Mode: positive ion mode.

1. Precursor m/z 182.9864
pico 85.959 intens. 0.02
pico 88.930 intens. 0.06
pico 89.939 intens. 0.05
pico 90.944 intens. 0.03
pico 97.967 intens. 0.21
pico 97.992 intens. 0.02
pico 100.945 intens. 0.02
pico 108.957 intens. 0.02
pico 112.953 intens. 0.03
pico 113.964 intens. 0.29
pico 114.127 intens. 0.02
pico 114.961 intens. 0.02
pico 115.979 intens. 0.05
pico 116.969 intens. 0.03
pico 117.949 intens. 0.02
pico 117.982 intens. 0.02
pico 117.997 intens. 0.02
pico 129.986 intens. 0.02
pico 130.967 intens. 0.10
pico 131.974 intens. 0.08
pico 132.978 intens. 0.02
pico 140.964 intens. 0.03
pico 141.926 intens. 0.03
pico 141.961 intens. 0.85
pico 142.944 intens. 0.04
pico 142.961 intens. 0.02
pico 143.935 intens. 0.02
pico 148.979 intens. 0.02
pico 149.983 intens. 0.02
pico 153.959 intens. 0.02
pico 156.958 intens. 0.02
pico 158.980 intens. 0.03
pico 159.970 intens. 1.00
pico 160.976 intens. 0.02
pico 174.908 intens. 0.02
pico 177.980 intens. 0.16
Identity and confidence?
Reads as inorganic or metal-containing ion. Estimated probability 0.80. It comes off at 7.6 min.

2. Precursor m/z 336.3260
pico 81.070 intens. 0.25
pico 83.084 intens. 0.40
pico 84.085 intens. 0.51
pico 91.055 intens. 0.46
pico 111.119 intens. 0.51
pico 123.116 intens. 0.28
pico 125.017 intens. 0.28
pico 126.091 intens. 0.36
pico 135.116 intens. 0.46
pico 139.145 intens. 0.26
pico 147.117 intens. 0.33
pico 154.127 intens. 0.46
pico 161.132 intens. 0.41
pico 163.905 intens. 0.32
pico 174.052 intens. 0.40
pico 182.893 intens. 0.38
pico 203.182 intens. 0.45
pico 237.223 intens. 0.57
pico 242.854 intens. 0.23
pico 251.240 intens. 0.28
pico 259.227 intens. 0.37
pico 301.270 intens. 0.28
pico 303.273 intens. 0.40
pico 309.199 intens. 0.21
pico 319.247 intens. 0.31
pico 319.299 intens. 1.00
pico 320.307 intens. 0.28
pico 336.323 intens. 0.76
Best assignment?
Ion formula probably C22H42NO+. It comes off at 5.0 min.

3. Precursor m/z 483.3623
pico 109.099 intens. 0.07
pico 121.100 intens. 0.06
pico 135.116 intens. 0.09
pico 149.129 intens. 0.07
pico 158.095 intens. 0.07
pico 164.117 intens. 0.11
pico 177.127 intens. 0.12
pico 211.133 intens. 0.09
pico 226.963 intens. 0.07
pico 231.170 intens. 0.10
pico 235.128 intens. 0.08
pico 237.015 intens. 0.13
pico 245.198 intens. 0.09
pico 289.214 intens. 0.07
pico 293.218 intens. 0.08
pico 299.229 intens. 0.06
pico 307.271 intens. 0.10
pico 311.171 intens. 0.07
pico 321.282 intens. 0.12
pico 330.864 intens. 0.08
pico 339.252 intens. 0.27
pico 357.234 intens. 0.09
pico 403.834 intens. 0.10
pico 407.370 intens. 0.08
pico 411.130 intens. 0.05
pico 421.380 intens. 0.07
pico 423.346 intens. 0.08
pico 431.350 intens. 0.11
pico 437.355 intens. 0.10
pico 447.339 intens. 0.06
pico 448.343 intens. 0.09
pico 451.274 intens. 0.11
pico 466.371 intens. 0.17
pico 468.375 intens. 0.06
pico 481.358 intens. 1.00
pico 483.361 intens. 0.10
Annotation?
Ion formula probably C28H51O6+. Another ion of the same compound would help confirm this. Some main peaks are unassigned, so the spectrum may be mixed. It comes off at 5.0 min.

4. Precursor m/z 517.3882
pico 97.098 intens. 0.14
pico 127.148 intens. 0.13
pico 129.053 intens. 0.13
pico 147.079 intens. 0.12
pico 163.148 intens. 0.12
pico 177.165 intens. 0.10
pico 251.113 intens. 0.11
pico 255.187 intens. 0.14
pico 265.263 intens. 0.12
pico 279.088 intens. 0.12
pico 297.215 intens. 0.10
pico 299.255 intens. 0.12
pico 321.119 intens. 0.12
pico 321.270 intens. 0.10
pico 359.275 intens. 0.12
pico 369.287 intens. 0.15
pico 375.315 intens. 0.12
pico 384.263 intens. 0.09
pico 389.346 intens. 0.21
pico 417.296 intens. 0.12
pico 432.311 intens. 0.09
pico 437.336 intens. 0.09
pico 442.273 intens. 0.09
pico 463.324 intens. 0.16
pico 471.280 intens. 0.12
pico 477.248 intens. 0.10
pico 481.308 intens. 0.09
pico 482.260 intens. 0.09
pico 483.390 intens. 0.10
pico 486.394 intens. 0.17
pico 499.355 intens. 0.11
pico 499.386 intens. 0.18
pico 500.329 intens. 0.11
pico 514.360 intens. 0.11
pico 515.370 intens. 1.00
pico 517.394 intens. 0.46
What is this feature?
Small ions: 163.148 C12H19+, 127.148 C9H19+. No confident formula. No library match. It comes off at 5.2 min.

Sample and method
Organism or sample type: Homo sapiens
Instrument: maXis
Project: DrugMetabolism
Repository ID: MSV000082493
